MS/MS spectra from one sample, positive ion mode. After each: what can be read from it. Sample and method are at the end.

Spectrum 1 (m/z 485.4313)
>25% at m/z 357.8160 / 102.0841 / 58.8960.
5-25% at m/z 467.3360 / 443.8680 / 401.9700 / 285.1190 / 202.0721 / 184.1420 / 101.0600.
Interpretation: Tentative composition C28H57N2O4+. This ion alone may not settle the call. Much of the strong signal is not assigned to this ion. Elutes at 53.8 min.

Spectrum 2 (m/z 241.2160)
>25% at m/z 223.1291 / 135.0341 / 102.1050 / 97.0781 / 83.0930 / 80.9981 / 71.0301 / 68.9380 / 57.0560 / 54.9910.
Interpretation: Tentative composition C15H29O2+. Much of the strong signal is not assigned to this ion. Elutes at 53.8 min.

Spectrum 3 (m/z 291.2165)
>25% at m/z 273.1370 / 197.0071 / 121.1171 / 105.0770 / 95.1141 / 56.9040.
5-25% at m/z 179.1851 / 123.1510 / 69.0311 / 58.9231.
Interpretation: No confident match or formula. Elutes at 53.8 min.

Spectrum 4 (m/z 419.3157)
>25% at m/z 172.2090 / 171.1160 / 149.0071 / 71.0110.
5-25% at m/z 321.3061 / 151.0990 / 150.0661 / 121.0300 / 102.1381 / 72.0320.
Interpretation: Tentative composition C26H43O4+. Much of the strong signal is not assigned to this ion. Elutes at 53.8 min.

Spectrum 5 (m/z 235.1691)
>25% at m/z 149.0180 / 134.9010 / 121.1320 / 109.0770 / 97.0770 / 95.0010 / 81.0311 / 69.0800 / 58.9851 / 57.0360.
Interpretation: Tentative composition C15H23O2+. Much of the strong signal is not assigned to this ion. Elutes at 53.8 min.

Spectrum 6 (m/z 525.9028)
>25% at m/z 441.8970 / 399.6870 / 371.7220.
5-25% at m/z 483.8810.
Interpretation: Reads as inorganic or metal-containing ion. Elutes at 53.8 min.

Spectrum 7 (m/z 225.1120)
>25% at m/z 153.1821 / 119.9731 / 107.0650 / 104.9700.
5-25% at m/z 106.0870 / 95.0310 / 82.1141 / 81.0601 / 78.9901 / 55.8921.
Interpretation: The ion is C12H17O4+. This scan alone may not settle the call. Much of the strong signal is not assigned to this ion. Elutes at 53.8 min.

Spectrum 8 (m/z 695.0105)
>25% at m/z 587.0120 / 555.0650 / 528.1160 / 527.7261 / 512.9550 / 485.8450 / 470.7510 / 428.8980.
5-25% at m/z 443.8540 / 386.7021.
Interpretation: Reads as inorganic or metal-containing ion. Elutes at 53.9 min.

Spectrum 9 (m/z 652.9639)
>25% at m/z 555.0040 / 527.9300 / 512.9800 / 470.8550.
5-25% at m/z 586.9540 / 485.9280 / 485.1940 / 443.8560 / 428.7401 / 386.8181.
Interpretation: Reads as inorganic or metal-containing ion. Elutes at 53.9 min.

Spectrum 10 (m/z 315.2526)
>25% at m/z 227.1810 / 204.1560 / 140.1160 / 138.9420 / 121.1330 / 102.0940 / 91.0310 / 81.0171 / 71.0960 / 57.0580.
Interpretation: Tentative composition C18H35O4+. This scan alone may not settle the call. Much of the strong signal is not assigned to this ion. Elutes at 53.9 min.

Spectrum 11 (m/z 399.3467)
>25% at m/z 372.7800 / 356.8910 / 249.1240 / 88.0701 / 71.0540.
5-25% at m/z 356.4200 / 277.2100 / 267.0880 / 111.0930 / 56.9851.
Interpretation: Tentative composition C24H47O4+. Much of the strong signal is not assigned to this ion. Elutes at 53.9 min.

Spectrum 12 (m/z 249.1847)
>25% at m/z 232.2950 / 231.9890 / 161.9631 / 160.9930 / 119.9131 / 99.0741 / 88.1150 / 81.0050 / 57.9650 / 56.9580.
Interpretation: Unknown. Elutes at 53.9 min.

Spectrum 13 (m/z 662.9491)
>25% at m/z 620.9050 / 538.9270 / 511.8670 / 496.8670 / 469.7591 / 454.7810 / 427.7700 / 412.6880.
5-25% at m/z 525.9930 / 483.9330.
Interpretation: Reads as inorganic or metal-containing ion. Elutes at 53.9 min.

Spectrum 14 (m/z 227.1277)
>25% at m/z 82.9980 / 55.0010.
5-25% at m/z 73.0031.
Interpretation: The ion is C12H19O4+. This scan alone may not settle the call. Much of the strong signal is not assigned to this ion. Elutes at 53.9 min.

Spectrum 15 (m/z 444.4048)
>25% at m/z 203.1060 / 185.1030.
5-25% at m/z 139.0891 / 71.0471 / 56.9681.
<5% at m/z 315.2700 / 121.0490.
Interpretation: Tentative composition C26H54NO4+. Elutes at 53.9 min.

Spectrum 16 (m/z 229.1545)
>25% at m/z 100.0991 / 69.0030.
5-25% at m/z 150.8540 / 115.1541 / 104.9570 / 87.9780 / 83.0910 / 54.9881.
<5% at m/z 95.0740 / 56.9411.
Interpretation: Tentative composition C11H21N2O3+. Elutes at 53.9 min.

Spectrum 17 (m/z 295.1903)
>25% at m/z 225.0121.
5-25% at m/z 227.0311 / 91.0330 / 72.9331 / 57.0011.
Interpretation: Reads as siloxane background ion. This scan alone may not settle the call. Elutes at 53.9 min.

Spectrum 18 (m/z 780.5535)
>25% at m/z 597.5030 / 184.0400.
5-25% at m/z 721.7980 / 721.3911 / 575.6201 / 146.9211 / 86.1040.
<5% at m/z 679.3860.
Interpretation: Tentative composition C44H79NO8P+. Elutes at 53.9 min.

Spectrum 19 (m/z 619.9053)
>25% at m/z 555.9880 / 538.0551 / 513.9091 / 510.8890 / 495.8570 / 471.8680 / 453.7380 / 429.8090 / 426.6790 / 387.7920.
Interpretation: Reads as inorganic or metal-containing ion. Elutes at 53.9 min.

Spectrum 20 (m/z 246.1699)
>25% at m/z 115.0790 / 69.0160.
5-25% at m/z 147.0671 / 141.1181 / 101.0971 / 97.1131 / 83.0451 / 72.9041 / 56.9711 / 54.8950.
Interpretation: Tentative composition C12H24NO4+. Much of the strong signal is not assigned to this ion. Elutes at 53.9 min.

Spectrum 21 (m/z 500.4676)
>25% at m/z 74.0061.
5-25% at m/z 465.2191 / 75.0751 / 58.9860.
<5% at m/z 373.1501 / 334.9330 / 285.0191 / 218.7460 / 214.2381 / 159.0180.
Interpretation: Tentative composition C30H62NO4+. This scan alone may not settle the call. Much of the strong signal is not assigned to this ion. Elutes at 53.9 min.

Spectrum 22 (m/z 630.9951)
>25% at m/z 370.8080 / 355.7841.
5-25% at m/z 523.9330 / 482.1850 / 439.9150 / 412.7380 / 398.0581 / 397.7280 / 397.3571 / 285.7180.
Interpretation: Reads as inorganic or metal-containing ion. Elutes at 53.9 min.

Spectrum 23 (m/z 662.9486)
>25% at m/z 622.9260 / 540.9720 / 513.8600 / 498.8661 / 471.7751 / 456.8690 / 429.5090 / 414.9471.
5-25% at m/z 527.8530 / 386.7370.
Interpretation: Reads as inorganic or metal-containing ion. Elutes at 53.9 min.

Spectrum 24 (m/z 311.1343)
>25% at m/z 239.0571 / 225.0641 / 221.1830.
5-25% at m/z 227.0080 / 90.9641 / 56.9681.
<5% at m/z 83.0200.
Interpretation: Reads as siloxane background ion. This scan alone may not settle the call. Elutes at 53.9 min.

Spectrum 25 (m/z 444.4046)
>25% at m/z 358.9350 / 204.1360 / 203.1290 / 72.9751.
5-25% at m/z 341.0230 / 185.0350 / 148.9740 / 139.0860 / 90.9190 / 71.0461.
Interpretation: Tentative composition C26H54NO4+. Much of the strong signal is not assigned to this ion. Elutes at 53.9 min.

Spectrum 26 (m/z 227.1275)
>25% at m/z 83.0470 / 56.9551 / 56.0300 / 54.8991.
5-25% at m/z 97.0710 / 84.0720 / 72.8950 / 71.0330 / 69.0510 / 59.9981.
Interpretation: The ion is C12H19O4+. This scan alone may not settle the call. Much of the strong signal is not assigned to this ion. Elutes at 53.9 min.

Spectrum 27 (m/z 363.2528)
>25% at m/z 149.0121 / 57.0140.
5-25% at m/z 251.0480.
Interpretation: The ion is C22H35O4+. This scan alone may not settle the call. Much of the strong signal is not assigned to this ion. Elutes at 53.9 min.

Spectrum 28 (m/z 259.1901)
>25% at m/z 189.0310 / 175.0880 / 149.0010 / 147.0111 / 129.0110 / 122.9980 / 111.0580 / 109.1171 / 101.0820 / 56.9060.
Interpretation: No annotation. Elutes at 53.9 min.

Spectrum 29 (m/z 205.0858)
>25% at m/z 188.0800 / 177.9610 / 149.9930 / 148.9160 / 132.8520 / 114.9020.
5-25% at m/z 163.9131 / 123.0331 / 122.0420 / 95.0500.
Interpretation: Tentative composition C12H13O3+. Much of the strong signal is not assigned to this ion. Elutes at 53.9 min.

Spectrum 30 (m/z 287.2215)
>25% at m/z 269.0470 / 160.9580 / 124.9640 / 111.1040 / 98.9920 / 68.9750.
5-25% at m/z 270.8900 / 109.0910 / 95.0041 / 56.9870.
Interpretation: Tentative composition C16H31O4+. Much of the strong signal is not assigned to this ion. Elutes at 53.9 min.

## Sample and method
Sample origin: Homo sapiens
MS platform: Orbitrap Eclipse
Method: MS/MS in quadrupole linear ion trap
Material: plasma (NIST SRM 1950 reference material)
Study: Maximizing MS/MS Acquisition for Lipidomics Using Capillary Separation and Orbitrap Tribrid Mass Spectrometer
Keywords: lipidomics, nanoLC, tribrid instrument
